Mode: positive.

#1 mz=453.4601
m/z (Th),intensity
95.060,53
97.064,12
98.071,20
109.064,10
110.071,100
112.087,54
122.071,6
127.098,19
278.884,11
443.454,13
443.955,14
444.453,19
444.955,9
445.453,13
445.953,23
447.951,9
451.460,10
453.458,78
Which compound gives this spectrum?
By mass alone: 127.098 C5H11N4+, 122.071 C6H8N3+, 112.087 C5H10N3+, 110.071 C5H8N3+, 98.071 C4H8N3+, 95.060 C5H7N2+. Often a marker: 110.071 (histidine immonium); isomers are possible. Observed at 6.7 min.

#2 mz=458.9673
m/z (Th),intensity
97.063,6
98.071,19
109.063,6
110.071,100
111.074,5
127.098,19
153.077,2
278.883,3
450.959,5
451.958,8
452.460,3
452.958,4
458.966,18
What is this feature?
Ion C15H17Br2N4O3+, likely [M+H]+ of C15H16Br2N4O3; structure open. Observed at 6.7 min.
Chance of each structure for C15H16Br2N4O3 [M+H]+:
- 13% COc1c(Br)cc(CC(=O)C(=O)NCCc2c[nH]c(N)n2)cc1Br (in silico)
- 87% other
Peak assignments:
- m/z 98.071 C4H8N3+
- m/z 110.071 C5H8N3+
- m/z 127.098 C5H11N4+
- m/z 458.966 C15H17Br2N4O3+ precursor

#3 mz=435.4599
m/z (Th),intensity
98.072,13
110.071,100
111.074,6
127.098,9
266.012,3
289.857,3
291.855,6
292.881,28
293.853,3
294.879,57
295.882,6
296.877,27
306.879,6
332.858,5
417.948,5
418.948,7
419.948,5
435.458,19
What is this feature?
By mass alone: 127.098 C5H11N4+, 110.071 C5H8N3+. Often a marker: 110.071 (histidine immonium); isomers are possible. Observed at 6.7 min.

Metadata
Source: Iotrochota (sponge)
Material: frozen sponge tissue
Setting: Solomon Islands
Method: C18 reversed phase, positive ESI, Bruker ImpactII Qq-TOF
Extract: dichloromethane-methanol (1:1)
Data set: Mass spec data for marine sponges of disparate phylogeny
Tags: Marine sponge, Natural products
Accession: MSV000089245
